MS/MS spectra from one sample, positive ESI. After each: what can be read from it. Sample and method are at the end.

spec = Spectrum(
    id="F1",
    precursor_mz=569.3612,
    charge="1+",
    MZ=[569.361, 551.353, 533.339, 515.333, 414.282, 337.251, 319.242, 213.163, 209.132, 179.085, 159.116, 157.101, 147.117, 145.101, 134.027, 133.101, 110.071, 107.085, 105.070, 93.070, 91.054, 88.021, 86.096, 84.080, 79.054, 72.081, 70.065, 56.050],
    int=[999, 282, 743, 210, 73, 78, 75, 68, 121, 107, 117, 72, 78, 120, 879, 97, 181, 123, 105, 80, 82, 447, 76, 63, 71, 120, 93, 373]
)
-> Fragments with one fitting formula: 159.116 C12H15+, 157.101 C12H13+, 145.101 C11H13+, 133.101 C10H13+, 110.071 C5H8N3+, 107.085 C8H11+, 105.070 C8H9+, 93.070 C7H9+, 91.054 C7H7+, 86.096 C5H12N+, 84.080 C5H10N+, 79.054 C6H7+, 72.081 C4H10N+, 70.065 C4H8N+, 56.050 C3H6N+. Candidate ion formulas, none certain: C30H53N2O6S+, score 0.34. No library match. RT 285 s.

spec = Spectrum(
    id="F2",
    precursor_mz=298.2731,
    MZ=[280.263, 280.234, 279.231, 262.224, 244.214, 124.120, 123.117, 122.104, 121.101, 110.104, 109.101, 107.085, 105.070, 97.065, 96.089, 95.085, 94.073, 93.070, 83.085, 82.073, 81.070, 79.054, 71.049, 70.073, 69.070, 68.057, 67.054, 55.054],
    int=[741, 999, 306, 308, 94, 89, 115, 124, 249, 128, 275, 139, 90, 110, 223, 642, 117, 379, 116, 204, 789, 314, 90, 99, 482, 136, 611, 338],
    annotation=["C18H34NO+ (loss of H2O)", "", "", "", "", "", "C9H15+", "", "", "", "C8H13+", "C8H11+", "C8H9+", "C6H9O+", "", "C7H11+", "", "C7H9+", "C6H11+", "", "C6H9+", "C6H7+", "C4H7O+", "", "C5H9+", "", "C5H7+", "C4H7+"]
)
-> The ion is C18H36NO2+. RT 359 s.

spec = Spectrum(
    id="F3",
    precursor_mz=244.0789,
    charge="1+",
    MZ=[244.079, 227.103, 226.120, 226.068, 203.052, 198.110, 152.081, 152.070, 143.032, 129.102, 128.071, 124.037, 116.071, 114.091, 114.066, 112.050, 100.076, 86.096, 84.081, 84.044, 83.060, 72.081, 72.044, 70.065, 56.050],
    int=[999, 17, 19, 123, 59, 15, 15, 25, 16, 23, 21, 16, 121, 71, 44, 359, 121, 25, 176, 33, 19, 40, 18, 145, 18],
    annotation=["C8H15NNaO6+ (precursor)", "", "", "C8H13NNaO5+ (loss of H2O)", "C6H12NaO6+ (loss of C2H3N)", "", "", "C8H10NO2+ (loss of H5NaO4)", "C4H8NaO4+", "", "C6H10NO2+", "C4H7NNaO2+", "C5H10NO2+", "C6H12NO+", "", "", "C5H10NO+", "C5H12N+", "C5H10N+", "C4H6NO+", "", "C4H10N+", "C3H6NO+", "C4H8N+", "C3H6N+"]
)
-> The ion is C8H15NNaO6+. This ion alone may not settle the call. RT 65 s.

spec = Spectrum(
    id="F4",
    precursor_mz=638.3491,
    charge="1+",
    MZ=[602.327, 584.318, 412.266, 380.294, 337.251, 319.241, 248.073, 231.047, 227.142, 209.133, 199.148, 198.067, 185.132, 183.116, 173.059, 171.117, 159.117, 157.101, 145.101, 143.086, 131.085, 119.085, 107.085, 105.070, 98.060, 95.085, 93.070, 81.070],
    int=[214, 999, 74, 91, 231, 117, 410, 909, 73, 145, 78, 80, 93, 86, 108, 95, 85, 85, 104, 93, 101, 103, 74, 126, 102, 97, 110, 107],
    annotation=["C37H48NO4S+ (loss of 2 H2O)", "C37H46NO3S+ (loss of 3 H2O)", "C26H38NOS+", "C26H38NO+", "C24H33O+", "C24H31+", "C13H14NO2S+", "C13H11O2S+", "C16H19O+", "C16H17+", "C15H19+", "", "C14H17+", "C14H15+", "C11H9O2+", "C13H15+", "C12H15+", "C12H13+", "C11H13+", "C11H11+", "C10H11+", "C9H11+", "C8H11+", "C8H9+", "C5H8NO+", "C7H11+", "C7H9+", "C6H9+"]
)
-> Likely formula C37H51NO6S ([M+H]+, ion C37H52NO6S+). RT 400 s.
Candidates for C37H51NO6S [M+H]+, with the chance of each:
15% CC1=C(SCCNC(=O)CCC(C)C2CCC3C4C(O)CC5CC(O)CCC5(C)C4CC(O)C23C)C(=O)c2ccccc2C1=O (in silico)
85% something else

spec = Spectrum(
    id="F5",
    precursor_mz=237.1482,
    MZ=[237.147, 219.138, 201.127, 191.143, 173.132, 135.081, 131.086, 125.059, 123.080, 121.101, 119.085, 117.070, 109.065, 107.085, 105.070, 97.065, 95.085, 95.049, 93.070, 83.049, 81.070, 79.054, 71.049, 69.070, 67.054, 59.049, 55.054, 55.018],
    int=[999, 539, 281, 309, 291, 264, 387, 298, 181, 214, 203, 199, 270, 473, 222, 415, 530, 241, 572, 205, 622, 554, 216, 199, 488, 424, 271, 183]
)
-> Precursor loses H2O to 219.138, 2 H2O to 201.127, CH2O2 to 191.143, CH2O2 + H2O to 173.132. Fragments with one fitting formula: 173.132 C13H17+, 135.081 C9H11O+, 131.086 C10H11+, 125.059 C7H9O2+, 123.080 C8H11O+, 119.085 C9H11+, 117.070 C9H9+, 109.065 C7H9O+, 107.085 C8H11+, 105.070 C8H9+, 97.065 C6H9O+, 95.085 C7H11+, 95.049 C6H7O+, 93.070 C7H9+, 83.049 C5H7O+, 81.070 C6H9+, 79.054 C6H7+, 71.049 C4H7O+, 69.070 C5H9+, 67.054 C5H7+, 59.049 C3H7O+, 55.054 C4H7+, 55.018 C3H3O+. Formula: undetermined. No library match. RT 271 s.

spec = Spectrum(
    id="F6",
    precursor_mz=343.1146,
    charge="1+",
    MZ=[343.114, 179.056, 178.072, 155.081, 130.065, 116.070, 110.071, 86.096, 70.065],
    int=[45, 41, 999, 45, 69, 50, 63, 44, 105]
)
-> Fragments with one fitting formula: 130.065 C9H8N+, 116.070 C5H10NO2+, 110.071 C5H8N3+, 70.065 C4H8N+. Candidate ion formulas, none certain: C15H15N6O4+, score 0.26. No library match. RT 193 s.

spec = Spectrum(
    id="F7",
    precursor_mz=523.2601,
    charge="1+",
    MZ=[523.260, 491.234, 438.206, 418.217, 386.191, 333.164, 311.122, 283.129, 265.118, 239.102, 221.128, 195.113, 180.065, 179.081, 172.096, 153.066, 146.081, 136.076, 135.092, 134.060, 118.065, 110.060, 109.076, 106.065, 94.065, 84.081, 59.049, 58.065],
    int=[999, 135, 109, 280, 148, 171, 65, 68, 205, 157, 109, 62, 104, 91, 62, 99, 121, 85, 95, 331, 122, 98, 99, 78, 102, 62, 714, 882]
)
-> Precursor loses CH4O to 491.234. Fragments with one fitting formula: 172.096 C8H14NO3+, 153.066 C7H9N2O2+, 146.081 C6H12NO3+, 136.076 C8H10NO+, 135.092 C8H11N2+, 118.065 C8H8N+, 110.060 C6H8NO+, 109.076 C6H9N2+, 106.065 C7H8N+, 94.065 C6H8N+, 84.081 C5H10N+, 59.049 C3H7O+, 58.065 C3H8N+. Candidate ion formulas, none certain: C21H39N4O11+, score 0.48. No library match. RT 66 s.

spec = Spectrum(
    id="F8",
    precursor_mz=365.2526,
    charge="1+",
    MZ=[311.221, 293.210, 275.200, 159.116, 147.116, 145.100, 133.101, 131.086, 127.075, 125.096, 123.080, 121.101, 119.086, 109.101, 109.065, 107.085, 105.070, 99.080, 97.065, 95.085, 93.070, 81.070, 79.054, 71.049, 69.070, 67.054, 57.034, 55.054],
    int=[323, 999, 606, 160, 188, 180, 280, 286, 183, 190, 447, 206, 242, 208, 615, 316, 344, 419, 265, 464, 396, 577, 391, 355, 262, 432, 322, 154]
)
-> Precursor loses 3 H2O to 311.221. Fragments with one fitting formula: 159.116 C12H15+, 147.116 C11H15+, 145.100 C11H13+, 133.101 C10H13+, 131.086 C10H11+, 125.096 C8H13O+, 123.080 C8H11O+, 119.086 C9H11+, 109.101 C8H13+, 109.065 C7H9O+, 107.085 C8H11+, 105.070 C8H9+, 99.080 C6H11O+, 97.065 C6H9O+, 95.085 C7H11+, 93.070 C7H9+, 81.070 C6H9+, 79.054 C6H7+, 71.049 C4H7O+, 69.070 C5H9+, 67.054 C5H7+, 57.034 C3H5O+, 55.054 C4H7+. Formula: undetermined. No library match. RT 274 s.

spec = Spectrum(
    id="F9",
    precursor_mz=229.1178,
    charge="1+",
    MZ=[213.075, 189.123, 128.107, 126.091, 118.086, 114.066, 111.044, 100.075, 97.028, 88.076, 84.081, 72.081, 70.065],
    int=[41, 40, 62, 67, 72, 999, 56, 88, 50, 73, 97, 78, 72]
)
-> The ion is C10H17N2O4+. This scan alone may not settle the call. RT 77 s.

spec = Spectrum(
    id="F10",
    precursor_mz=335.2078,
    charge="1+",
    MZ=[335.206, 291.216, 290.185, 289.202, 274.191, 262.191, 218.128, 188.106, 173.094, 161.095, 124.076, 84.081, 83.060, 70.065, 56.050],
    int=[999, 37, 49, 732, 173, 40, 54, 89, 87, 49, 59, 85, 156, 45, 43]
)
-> Precursor loses CH2O2 to 289.202. Fragments with one fitting formula: 124.076 C7H10NO+, 84.081 C5H10N+, 83.060 C4H7N2+, 70.065 C4H8N+, 56.050 C3H6N+. Candidate ion formulas, none certain: C17H27N4O3+, score 0.40. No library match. RT 230 s.

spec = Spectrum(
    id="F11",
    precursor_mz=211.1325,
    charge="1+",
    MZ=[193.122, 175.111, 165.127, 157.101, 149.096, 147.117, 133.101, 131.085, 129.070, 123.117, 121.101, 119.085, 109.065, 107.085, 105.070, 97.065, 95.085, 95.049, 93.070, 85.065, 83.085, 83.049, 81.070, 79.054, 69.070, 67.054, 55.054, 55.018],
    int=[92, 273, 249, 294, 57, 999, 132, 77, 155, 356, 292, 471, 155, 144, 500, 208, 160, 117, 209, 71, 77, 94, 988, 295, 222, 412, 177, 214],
    annotation=["C12H17O2+ (loss of H2O)", "C12H15O+ (loss of 2 H2O)", "C11H17O+ (loss of CH2O2)", "C12H13+ (loss of 3 H2O)", "C10H13O+ (loss of C2H6O2)", "C11H15+ (loss of CH2O2 + H2O)", "C10H13+ (loss of C2H6O3)", "C10H11+ (loss of C2H8O3)", "C10H9+ (loss of C2H10O3)", "C9H15+ (loss of C3H4O3)", "", "C9H11+ (loss of C3H8O3)", "C7H9O+", "C8H11+", "C8H9+", "C6H9O+", "C7H11+", "C6H7O+", "C7H9+", "C5H9O+", "C6H11+", "C5H7O+", "C6H9+", "C6H7+", "C5H9+", "C5H7+", "C4H7+", "C3H3O+"]
)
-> Tentatively the lipid FA 12:2;O2 (C12H20O4, [M+H-H2O]+). RT 310 s.

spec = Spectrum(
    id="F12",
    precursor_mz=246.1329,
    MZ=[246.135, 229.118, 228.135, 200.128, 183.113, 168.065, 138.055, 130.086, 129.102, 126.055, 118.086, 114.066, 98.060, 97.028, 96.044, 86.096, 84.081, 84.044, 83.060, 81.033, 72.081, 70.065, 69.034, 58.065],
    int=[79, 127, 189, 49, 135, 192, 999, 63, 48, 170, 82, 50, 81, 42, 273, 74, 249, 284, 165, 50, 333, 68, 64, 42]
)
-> Tentative composition C11H20NO5+. This spectrum alone may not be enough to confirm it. Some main peaks are unassigned, so the spectrum may be mixed. RT 63 s.

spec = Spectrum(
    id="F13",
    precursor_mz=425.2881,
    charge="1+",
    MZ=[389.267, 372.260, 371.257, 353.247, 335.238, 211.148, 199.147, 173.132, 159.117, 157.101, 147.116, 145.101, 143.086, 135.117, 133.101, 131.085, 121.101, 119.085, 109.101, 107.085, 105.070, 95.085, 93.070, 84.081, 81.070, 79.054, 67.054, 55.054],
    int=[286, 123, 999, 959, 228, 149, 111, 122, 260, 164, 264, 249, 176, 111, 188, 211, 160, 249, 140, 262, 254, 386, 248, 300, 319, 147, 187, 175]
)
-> Precursor loses 2 H2O to 389.267, 3 H2O to 371.257. Fragments with one fitting formula: 173.132 C13H17+, 159.117 C12H15+, 157.101 C12H13+, 147.116 C11H15+, 145.101 C11H13+, 143.086 C11H11+, 135.117 C10H15+, 133.101 C10H13+, 131.085 C10H11+, 119.085 C9H11+, 109.101 C8H13+, 107.085 C8H11+, 105.070 C8H9+, 95.085 C7H11+, 93.070 C7H9+, 84.081 C5H10N+, 81.070 C6H9+, 79.054 C6H7+, 67.054 C5H7+, 55.054 C4H7+. Formula: undetermined. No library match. RT 315 s.

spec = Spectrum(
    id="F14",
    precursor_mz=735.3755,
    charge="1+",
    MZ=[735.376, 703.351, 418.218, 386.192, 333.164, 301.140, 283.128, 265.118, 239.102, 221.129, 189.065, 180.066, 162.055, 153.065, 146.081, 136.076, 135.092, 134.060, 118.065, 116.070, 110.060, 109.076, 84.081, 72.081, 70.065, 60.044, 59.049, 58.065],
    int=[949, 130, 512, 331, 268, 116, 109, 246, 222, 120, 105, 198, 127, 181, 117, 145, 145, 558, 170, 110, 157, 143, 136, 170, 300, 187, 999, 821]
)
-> Precursor loses CH4O to 703.351. Fragments with one fitting formula: 153.065 C7H9N2O2+, 146.081 C6H12NO3+, 136.076 C8H10NO+, 135.092 C8H11N2+, 118.065 C8H8N+, 116.070 C5H10NO2+, 110.060 C6H8NO+, 109.076 C6H9N2+, 84.081 C5H10N+, 72.081 C4H10N+, 70.065 C4H8N+, 60.044 C2H6NO+, 59.049 C3H7O+, 58.065 C3H8N+. Candidate ion formulas, none certain: C31H55N6O14+, score 0.11. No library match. RT 228 s.

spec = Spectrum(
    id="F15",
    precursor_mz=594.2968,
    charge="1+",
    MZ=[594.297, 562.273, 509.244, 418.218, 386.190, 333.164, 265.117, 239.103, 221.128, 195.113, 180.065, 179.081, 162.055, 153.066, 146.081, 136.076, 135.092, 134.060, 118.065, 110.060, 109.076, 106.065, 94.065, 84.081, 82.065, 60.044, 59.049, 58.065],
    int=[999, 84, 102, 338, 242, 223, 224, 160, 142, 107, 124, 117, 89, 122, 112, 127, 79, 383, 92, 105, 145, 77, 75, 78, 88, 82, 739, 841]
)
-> Fragments with one fitting formula: 153.066 C7H9N2O2+, 146.081 C6H12NO3+, 136.076 C8H10NO+, 135.092 C8H11N2+, 118.065 C8H8N+, 110.060 C6H8NO+, 109.076 C6H9N2+, 106.065 C7H8N+, 94.065 C6H8N+, 84.081 C5H10N+, 82.065 C5H8N+, 60.044 C2H6NO+, 59.049 C3H7O+, 58.065 C3H8N+. Candidate ion formulas, none certain: C24H44N5O12+, score 0.20. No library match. RT 70 s.

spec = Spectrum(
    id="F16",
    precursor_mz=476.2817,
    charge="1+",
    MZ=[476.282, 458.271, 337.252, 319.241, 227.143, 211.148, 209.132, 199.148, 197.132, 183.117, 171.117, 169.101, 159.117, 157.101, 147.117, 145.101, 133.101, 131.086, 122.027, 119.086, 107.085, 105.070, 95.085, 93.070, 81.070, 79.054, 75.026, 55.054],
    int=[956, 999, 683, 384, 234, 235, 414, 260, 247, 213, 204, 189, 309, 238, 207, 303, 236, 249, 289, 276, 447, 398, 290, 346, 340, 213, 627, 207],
    annotation=["C27H42NO4S+ (precursor)", "C27H40NO3S+ (loss of H2O)", "C24H33O+", "C24H31+", "C16H19O+", "C16H19+", "C16H17+", "C15H19+", "C15H17+", "C14H15+", "C13H15+", "C13H13+", "C12H15+", "C12H13+", "C11H15+", "C11H13+", "C10H13+", "C10H11+", "C3H8NO2S+", "C9H11+", "C8H11+", "C8H9+", "C7H11+", "C7H9+", "C6H9+", "C6H7+", "C3H7S+", "C4H7+"]
)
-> [M+H-2H2O]+ of C27H45NO6S; best candidate, uncertain: Cys-CA, CC(CCC(=O)NC(CS)C(=O)O)C1CCC2C3C(O)CC4CC(O)CCC4(C)C3CC(O)C12C. RT 324 s.
Candidates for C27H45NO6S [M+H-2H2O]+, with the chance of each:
58% Cys-CA, CC(CCC(=O)NC(CS)C(=O)O)C1CCC2C3C(O)CC4CC(O)CCC4(C)C3CC(O)C12C
42% something else

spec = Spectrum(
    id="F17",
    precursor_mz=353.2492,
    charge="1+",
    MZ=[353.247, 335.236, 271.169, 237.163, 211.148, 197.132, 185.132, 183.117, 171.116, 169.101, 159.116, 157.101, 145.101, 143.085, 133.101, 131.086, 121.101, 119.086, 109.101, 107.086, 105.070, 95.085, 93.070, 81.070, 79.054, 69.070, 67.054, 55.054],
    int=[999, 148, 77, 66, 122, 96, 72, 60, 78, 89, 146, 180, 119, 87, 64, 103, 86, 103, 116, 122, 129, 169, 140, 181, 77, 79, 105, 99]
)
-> Fragments with one fitting formula: 145.101 C11H13+, 143.085 C11H11+, 133.101 C10H13+, 131.086 C10H11+, 119.086 C9H11+, 109.101 C8H13+, 107.086 C8H11+, 105.070 C8H9+, 95.085 C7H11+, 93.070 C7H9+, 81.070 C6H9+, 79.054 C6H7+, 69.070 C5H9+, 67.054 C5H7+, 55.054 C4H7+. Formula: undetermined. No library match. RT 314 s.

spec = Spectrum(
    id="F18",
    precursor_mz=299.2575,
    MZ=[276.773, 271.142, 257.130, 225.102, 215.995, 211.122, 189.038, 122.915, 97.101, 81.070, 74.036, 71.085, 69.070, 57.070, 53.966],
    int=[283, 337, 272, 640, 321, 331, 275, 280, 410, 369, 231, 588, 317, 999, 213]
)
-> The ion is C18H35O3+. RT 539 s.

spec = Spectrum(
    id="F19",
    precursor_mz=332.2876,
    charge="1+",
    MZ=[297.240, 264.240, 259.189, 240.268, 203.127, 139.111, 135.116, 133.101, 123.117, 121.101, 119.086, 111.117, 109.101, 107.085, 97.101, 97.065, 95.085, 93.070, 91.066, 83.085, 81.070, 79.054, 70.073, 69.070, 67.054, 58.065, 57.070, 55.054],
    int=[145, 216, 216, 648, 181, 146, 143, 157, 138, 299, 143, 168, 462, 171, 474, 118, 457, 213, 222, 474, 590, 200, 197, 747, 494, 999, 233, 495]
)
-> Tentative composition C19H39O4+. What was isolated is the M+1 isotope of that ion. RT 399 s.

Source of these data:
Organism or sample type: Mus musculus
Instrument: Q Exactive
Material: feces
Genotype: Baat knockout
Extract: 70% methanol
Dataset: BAAT knockout mouse metabolome
